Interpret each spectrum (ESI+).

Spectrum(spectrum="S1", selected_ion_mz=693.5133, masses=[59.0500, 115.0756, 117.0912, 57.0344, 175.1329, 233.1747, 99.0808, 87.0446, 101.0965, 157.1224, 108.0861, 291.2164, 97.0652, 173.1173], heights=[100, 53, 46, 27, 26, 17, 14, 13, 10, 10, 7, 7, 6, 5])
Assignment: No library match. No confident formula. Small ions: 117.0912 C6H13O2+, 115.0756 C6H11O2+, 101.0965 C6H13O+, 99.0808 C6H11O+, 97.0652 C6H9O+, 87.0446 C4H7O2+. RT 8.7 min.

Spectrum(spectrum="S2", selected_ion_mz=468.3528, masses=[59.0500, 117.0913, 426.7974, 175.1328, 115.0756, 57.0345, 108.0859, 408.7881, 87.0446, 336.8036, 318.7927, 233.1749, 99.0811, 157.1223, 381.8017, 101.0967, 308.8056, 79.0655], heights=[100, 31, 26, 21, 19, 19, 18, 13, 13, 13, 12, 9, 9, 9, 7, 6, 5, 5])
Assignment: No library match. No confident formula. Small ions: 117.0913 C6H13O2+, 115.0756 C6H11O2+, 101.0967 C6H13O+, 99.0811 C6H11O+, 87.0446 C4H7O2+. RT 8.7 min.

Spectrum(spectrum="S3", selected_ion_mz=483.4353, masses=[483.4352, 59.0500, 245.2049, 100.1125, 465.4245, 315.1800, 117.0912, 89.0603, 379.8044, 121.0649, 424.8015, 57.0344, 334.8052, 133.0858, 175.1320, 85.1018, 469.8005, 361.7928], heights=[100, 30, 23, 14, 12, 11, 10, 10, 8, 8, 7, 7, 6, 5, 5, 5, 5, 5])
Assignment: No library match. No confident formula. Small ions: 121.0649 C8H9O+, 117.0912 C6H13O2+, 100.1125 C6H14N+, 89.0603 C4H9O2+, 85.1018 C6H13+. Often a marker: 89.0603 (polyethylene glycol unit); isomers are possible. RT 8.7 min.

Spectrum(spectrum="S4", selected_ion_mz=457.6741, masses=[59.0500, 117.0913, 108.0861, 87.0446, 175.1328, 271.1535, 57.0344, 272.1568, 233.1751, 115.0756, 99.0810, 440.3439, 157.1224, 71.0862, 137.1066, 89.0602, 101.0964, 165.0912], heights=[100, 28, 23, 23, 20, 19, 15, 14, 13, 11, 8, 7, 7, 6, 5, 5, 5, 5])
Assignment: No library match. No confident formula. Small ions: 117.0913 C6H13O2+, 115.0756 C6H11O2+, 101.0964 C6H13O+, 99.0810 C6H11O+, 89.0602 C4H9O2+, 87.0446 C4H7O2+, 71.0862 C5H11+. RT 8.8 min.

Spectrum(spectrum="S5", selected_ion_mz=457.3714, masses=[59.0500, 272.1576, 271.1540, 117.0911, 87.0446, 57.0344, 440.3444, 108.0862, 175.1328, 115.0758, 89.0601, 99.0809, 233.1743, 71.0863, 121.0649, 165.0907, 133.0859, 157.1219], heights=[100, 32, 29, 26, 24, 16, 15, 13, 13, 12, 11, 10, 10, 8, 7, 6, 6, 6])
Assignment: Ion C26H50NO5+, likely [M+NH4]+ of C26H46O5; structure open. The selected precursor is its M+1 isotope peak. Confidence 0.84. RT 8.8 min.

Spectrum(spectrum="S6", selected_ion_mz=676.4998, charge="1+", masses=[676.4997, 133.0859, 89.0602, 659.4744, 333.2786, 177.1125, 71.0863, 57.0708, 289.2521, 85.1015, 87.0445, 491.2845, 165.0910, 191.1065, 121.0651, 209.1177, 147.0805, 59.0500], heights=[100, 90, 89, 47, 43, 31, 24, 22, 19, 18, 17, 12, 11, 11, 10, 9, 8, 8], assignment=["C36H70NO10+ precursor", "", "", "C36H67O10+ loss of NH3", "", "", "C5H11+", "C4H9+", "", "C6H13+", "C4H7O2+", "", "C10H13O2+", "C12H15O2+", "C8H9O+", "C12H17O3+", "C10H11O+", "C3H7O+"])
Assignment: Tentatively CCCCCCCCCCCCc1ccc(OCCOCCOCCOCCOCCOCCOCCOCCOCCO)cc1 or a related isomer (C36H66O10, [M+NH4]+). Likely class: Phenol ethers. Confidence 0.52. RT 8.8 min.
Possible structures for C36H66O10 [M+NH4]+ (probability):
- 0.31 CCCCCCCCCCCCc1ccc(OCCOCCOCCOCCOCCOCCOCCOCCOCCO)cc1
- 0.69 other

Spectrum(spectrum="S7", selected_ion_mz=1371.0070, charge="1+", masses=[1371.0070, 117.0912, 175.1330, 233.1744, 115.0755, 99.0810, 291.2176, 157.1230, 997.3639, 747.7381, 465.3456, 556.0275, 999.5963, 349.2599, 956.4898, 97.0654, 605.3367, 735.0886], heights=[100, 69, 50, 27, 25, 14, 10, 5, 4, 4, 4, 4, 4, 4, 3, 3, 3, 3], assignment=["C69H144NO24+ precursor", "C6H13O2+", "C9H19O3+", "", "C6H11O2+", "C6H11O+", "C15H31O5+", "C9H17O2+", "", "", "C24H49O8+", "", "", "C18H37O6+", "", "C6H9O+", "", ""])
Assignment: [M+NH4]+ of C69H140O24; best candidate, uncertain: CC(O)COC(C)COC(C)COC(C)COC(C)COC(C)COC(C)COC(C)COC(C)COC(C)COC(C)COC(C)COC(C)COC(C)COC(C)COC(C)COC(C)COC(C)COC(C)COC(C)COC(C)COC(C)COC(C)CO. Confidence 0.69. RT 8.8 min.
Possible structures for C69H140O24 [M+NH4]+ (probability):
- 0.69 CC(O)COC(C)COC(C)COC(C)COC(C)COC(C)COC(C)COC(C)COC(C)COC(C)COC(C)COC(C)COC(C)COC(C)COC(C)COC(C)COC(C)COC(C)COC(C)COC(C)COC(C)COC(C)COC(C)CO
- 0.31 other

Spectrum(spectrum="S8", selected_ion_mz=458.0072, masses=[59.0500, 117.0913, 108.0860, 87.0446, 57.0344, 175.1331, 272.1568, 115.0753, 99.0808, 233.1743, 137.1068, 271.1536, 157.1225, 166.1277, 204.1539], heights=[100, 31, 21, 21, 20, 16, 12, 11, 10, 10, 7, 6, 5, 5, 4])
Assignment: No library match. No confident formula. Small ions: 157.1225 C9H17O2+, 117.0913 C6H13O2+, 99.0808 C6H11O+, 87.0446 C4H7O2+. RT 8.8 min.

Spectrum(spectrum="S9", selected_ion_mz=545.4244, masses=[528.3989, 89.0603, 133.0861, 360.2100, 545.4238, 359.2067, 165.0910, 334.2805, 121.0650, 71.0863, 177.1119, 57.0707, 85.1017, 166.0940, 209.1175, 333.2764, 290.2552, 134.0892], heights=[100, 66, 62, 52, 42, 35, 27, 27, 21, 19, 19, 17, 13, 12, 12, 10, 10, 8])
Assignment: Ion C30H58NO7+, likely [M+NH4]+ of C30H54O7; structure open. The selected precursor is its M+1 isotope peak. Confidence 0.91. RT 8.9 min.

Spectrum(spectrum="S10", selected_ion_mz=439.3414, masses=[271.1542, 89.0602, 381.8006, 121.0649, 165.0907, 57.0708, 133.0863, 336.8023, 71.0863, 426.7984, 318.7927, 363.7900, 85.1017, 273.1866, 439.3386, 209.1179, 177.1117, 308.8089], heights=[100, 35, 30, 29, 27, 23, 23, 21, 19, 18, 17, 16, 15, 8, 8, 7, 6, 6], assignment=["C14H23O5+ loss of C12H24", "", "", "C8H9O+", "C10H13O2+", "C4H9+", "", "", "C5H11+", "", "", "", "C6H13+", "", "C26H47O5+ precursor", "C12H17O3+", "", ""])
Assignment: Ion formula probably C26H47O5+. Confidence 0.79. RT 9.0 min.

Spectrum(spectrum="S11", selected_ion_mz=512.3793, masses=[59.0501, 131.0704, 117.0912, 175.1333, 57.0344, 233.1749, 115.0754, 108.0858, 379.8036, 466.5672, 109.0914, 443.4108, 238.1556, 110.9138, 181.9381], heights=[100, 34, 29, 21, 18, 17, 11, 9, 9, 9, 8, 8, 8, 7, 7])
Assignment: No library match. No confident formula. Small ions: 131.0704 C6H11O3+, 117.0912 C6H13O2+, 115.0754 C6H11O2+. RT 9.0 min.

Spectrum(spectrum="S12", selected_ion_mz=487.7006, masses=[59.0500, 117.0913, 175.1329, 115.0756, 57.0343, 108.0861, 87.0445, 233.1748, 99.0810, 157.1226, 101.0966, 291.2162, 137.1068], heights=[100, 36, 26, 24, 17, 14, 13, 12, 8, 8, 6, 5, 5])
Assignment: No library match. No confident formula. Small ions: 157.1226 C9H17O2+, 117.0913 C6H13O2+, 115.0756 C6H11O2+, 101.0966 C6H13O+, 99.0810 C6H11O+, 87.0445 C4H7O2+. RT 9.1 min.

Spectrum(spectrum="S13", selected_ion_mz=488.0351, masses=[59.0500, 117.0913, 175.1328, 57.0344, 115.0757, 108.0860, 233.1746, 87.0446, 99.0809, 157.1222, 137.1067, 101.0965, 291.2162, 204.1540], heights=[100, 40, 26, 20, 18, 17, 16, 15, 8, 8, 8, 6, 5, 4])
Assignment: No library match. No confident formula. Small ions: 117.0913 C6H13O2+, 115.0757 C6H11O2+, 101.0965 C6H13O+, 99.0809 C6H11O+, 87.0446 C4H7O2+. RT 9.1 min.

Spectrum(spectrum="S14", selected_ion_mz=368.3521, charge="1+", masses=[368.3523, 183.1016, 57.0708, 85.1017, 71.0863, 89.0602, 121.0647, 97.1016, 99.1171, 350.3401, 111.1169, 83.0861, 165.0908, 196.9539, 95.0495, 308.7014, 162.9601, 63.0114], heights=[100, 46, 12, 10, 10, 8, 8, 6, 5, 5, 5, 3, 3, 3, 3, 2, 2, 2], assignment=["C23H46NO2+ precursor", "", "C4H9+", "C6H13+", "C5H11+", "", "C8H9O+", "C7H13+", "C7H15+", "", "C8H15+", "C6H11+", "", "", "C6H7O+", "", "", ""])
Assignment: Ion formula probably C23H46NO2+. Confidence 0.83. RT 9.1 min.

Spectrum(spectrum="S15", selected_ion_mz=1429.0485, charge="1+", masses=[1429.0483, 117.0913, 175.1329, 115.0756, 233.1747, 291.2165, 99.0810, 157.1226, 349.2598, 1412.0188, 407.3062, 101.0968, 712.6242, 886.8158], heights=[100, 77, 46, 29, 23, 11, 10, 10, 8, 5, 4, 4, 3, 3], assignment=["C72H150NO25+ precursor", "C6H13O2+", "C9H19O3+", "C6H11O2+", "C12H25O4+", "", "C6H11O+", "C9H17O2+", "C18H37O6+", "", "", "C6H13O+", "", ""])
Assignment: [M+NH4]+ of C72H146O25; best candidate, uncertain: CC(O)COC(C)COC(C)COC(C)COC(C)COC(C)COC(C)COC(C)COC(C)COC(C)COC(C)COC(C)COC(C)COC(C)COC(C)COC(C)COC(C)COC(C)COC(C)COC(C)COC(C)COC(C)COC(C)COC(C)CO. Confidence 0.62. RT 9.1 min.
Possible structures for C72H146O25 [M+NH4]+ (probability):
- 0.62 CC(O)COC(C)COC(C)COC(C)COC(C)COC(C)COC(C)COC(C)COC(C)COC(C)COC(C)COC(C)COC(C)COC(C)COC(C)COC(C)COC(C)COC(C)COC(C)COC(C)COC(C)COC(C)COC(C)COC(C)CO
- 0.38 other

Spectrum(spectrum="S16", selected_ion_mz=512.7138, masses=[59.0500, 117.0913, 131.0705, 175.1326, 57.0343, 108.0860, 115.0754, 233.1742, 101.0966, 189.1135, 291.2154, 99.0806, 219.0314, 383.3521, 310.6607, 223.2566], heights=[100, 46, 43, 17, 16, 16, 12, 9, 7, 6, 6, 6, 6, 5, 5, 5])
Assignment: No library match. No confident formula. Small ions: 131.0705 C6H11O3+, 117.0913 C6H13O2+, 115.0754 C6H11O2+, 101.0966 C6H13O+, 99.0806 C6H11O+. RT 9.2 min.

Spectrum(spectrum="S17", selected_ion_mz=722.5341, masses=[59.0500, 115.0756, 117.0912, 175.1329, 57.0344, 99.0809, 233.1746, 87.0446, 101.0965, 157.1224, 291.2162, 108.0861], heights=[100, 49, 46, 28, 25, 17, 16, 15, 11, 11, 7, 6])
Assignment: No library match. No confident formula. Small ions: 117.0912 C6H13O2+, 115.0756 C6H11O2+, 101.0965 C6H13O+, 99.0809 C6H11O+, 87.0446 C4H7O2+. RT 9.2 min.

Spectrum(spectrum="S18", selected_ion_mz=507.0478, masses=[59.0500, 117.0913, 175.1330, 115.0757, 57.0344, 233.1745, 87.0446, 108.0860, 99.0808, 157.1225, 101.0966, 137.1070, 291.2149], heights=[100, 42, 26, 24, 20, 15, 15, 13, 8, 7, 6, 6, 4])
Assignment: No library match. No confident formula. Small ions: 157.1225 C9H17O2+, 117.0913 C6H13O2+, 115.0757 C6H11O2+, 101.0966 C6H13O+, 99.0808 C6H11O+, 87.0446 C4H7O2+. RT 9.4 min.

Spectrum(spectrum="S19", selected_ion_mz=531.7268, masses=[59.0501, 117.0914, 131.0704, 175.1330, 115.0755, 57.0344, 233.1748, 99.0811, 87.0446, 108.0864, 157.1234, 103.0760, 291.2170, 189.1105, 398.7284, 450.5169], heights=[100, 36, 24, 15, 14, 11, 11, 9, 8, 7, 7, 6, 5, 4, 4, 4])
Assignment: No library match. No confident formula. Small ions: 157.1234 C9H17O2+, 131.0704 C6H11O3+, 117.0914 C6H13O2+, 115.0755 C6H11O2+, 103.0760 C5H11O2+, 99.0811 C6H11O+, 87.0446 C4H7O2+. RT 9.5 min.

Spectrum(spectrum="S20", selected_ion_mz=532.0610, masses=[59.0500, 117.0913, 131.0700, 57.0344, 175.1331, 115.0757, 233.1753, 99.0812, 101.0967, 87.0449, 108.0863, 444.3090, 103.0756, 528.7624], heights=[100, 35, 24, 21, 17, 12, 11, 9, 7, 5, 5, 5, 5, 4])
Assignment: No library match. No confident formula. Small ions: 117.0913 C6H13O2+, 115.0757 C6H11O2+, 101.0967 C6H13O+, 99.0812 C6H11O+, 87.0449 C4H7O2+. RT 9.5 min.

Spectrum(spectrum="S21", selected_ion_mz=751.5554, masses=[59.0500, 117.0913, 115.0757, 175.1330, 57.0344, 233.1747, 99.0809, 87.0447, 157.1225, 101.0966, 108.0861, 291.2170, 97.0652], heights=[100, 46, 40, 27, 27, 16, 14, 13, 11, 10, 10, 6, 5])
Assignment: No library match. No confident formula. Small ions: 157.1225 C9H17O2+, 117.0913 C6H13O2+, 115.0757 C6H11O2+, 101.0966 C6H13O+, 99.0809 C6H11O+, 87.0447 C4H7O2+. RT 9.5 min.

Spectrum(spectrum="S22", selected_ion_mz=1487.0914, charge="1+", masses=[1487.0928, 117.0914, 175.1329, 233.1745, 115.0755, 291.2174, 157.1227, 1470.0656, 159.1380, 712.7820, 712.8920, 1381.1111, 249.0366, 249.7213, 278.8614, 1079.5448, 123.0186], heights=[100, 55, 36, 23, 22, 10, 6, 6, 6, 5, 5, 5, 4, 4, 4, 4, 3], assignment=["C75H156NO26+ precursor", "C6H13O2+", "C9H19O3+", "", "C6H11O2+", "C15H31O5+", "C9H17O2+", "C75H153O26+ loss of NH3", "C9H19O2+", "", "", "", "", "", "", "", ""])
Assignment: Ion C75H156NO26+, likely [M+NH4]+ of C75H152O26; structure open. Confidence 0.75. RT 9.6 min.
Possible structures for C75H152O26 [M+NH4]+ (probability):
- 0.49 CC(O)COC(C)COC(C)COC(C)COC(C)COC(C)COC(C)COC(C)COC(C)COC(C)COC(C)COC(C)COC(C)COC(C)COC(C)COC(C)COC(C)COC(C)COC(C)COC(C)COC(C)COC(C)COC(C)COC(C)COC(C)CO
- 0.51 other

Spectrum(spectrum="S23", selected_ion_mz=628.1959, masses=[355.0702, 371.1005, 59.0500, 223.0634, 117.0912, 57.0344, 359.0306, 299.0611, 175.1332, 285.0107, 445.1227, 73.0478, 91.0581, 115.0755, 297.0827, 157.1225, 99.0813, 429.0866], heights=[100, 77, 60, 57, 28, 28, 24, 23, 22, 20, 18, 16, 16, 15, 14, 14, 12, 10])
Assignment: Reads as siloxane background ion. Confidence 0.95. RT 9.6 min.

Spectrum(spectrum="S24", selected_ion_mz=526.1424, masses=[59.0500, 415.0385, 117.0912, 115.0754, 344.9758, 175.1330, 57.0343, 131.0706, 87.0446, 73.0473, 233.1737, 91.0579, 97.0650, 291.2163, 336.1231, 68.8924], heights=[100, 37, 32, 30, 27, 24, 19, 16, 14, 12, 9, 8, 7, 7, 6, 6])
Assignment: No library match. No confident formula. Small ions: 131.0706 C6H11O3+, 117.0912 C6H13O2+, 115.0754 C6H11O2+, 97.0650 C6H9O+, 87.0446 C4H7O2+. RT 9.6 min.

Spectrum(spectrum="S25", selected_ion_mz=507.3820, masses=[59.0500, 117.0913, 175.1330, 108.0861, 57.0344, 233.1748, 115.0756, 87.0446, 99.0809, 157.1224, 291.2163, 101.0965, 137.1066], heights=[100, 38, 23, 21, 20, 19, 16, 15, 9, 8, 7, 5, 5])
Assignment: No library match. No confident formula. Small ions: 117.0913 C6H13O2+, 115.0756 C6H11O2+, 101.0965 C6H13O+, 99.0809 C6H11O+, 87.0446 C4H7O2+. RT 9.6 min.

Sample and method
Source: Natronolimnobius baerhuensis
MS platform: Q Exactive
This injection: material: archaeal cells, intact polar lipids; strain: JCM 12253
Project: Lipidome of archaea From Hypersaline Lakes1
